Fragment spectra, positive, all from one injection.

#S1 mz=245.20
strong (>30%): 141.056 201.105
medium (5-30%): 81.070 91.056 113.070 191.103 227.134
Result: Likely inorganic or metal-containing ion. A better scan would help confirm this. Confidence 0.78. Elutes at 367 s.

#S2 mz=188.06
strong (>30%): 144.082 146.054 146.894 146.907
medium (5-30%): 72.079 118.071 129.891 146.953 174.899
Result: Likely inorganic or metal-containing ion. A better scan would help confirm this. Confidence 0.78. Elutes at 368 s.

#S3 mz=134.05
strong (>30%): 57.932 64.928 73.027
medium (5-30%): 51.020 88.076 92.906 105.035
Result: Likely inorganic or metal-containing ion. A better scan would help confirm this. Confidence 0.78. Elutes at 369 s.

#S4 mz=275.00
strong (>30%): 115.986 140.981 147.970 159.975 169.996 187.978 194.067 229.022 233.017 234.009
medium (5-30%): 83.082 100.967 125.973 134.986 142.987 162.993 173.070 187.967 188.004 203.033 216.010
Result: Likely inorganic or metal-containing ion. A better scan would help confirm this. Confidence 0.78. Elutes at 368 s.

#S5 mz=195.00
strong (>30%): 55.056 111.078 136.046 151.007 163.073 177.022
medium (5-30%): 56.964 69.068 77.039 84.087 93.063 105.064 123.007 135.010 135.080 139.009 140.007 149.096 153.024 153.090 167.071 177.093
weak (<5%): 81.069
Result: No formula scored well. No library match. Elutes at 370 s.

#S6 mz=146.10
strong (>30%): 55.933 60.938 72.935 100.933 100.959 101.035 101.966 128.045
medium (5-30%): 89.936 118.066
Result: Likely inorganic or metal-containing ion. A better scan would help confirm this. Confidence 0.78. Elutes at 369 s.

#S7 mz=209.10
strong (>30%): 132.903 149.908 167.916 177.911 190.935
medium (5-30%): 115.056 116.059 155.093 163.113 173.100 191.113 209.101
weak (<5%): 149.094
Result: Likely inorganic or metal-containing ion. Confidence 0.80. Elutes at 367 s.

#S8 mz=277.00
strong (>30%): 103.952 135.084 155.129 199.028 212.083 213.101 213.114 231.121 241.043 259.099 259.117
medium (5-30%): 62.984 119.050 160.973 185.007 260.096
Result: Likely inorganic or metal-containing ion. A better scan would help confirm this. Confidence 0.78. Elutes at 370 s.

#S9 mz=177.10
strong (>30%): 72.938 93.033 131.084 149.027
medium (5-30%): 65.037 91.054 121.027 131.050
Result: Likely inorganic or metal-containing ion. A better scan would help confirm this. Confidence 0.78. Elutes at 369 s.

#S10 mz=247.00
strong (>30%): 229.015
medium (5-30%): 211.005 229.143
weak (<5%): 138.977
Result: Likely inorganic or metal-containing ion. A better scan would help confirm this. Confidence 0.78. Elutes at 368 s.

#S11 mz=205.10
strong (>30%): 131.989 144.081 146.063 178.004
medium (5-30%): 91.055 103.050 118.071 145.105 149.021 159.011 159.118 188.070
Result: Fragments with one fitting formula: 103.050 C3H7N2O2+, 91.055 C7H7+. No formula scored well. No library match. The spectrum may be mixed. Elutes at 369 s.

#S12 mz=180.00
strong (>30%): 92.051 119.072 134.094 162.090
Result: Likely inorganic or metal-containing ion. A better scan would help confirm this. Confidence 0.78. Elutes at 370 s.

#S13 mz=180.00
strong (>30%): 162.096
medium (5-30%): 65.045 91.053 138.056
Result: Likely inorganic or metal-containing ion. A better scan would help confirm this. Confidence 0.78. Elutes at 367 s.

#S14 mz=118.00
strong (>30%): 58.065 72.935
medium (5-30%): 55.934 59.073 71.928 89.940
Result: Likely inorganic or metal-containing ion. A better scan would help confirm this. Confidence 0.78. Elutes at 369 s.

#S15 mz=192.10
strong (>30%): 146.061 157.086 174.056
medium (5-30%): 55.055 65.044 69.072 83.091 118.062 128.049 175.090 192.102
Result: Likely inorganic or metal-containing ion. A better scan would help confirm this. Confidence 0.78. Elutes at 369 s.

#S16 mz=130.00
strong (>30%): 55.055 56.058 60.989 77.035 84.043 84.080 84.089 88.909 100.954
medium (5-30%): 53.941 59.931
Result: Likely inorganic or metal-containing ion. A better scan would help confirm this. Confidence 0.78. Elutes at 370 s.

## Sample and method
Source: Mus musculus
Acquired on: ABI Sciex 5600 TripleTOF
Preparation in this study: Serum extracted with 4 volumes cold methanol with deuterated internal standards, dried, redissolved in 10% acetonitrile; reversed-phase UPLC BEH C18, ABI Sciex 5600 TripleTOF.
Material: serum
Genotype: wild type
Treatment: none (chow diet)
This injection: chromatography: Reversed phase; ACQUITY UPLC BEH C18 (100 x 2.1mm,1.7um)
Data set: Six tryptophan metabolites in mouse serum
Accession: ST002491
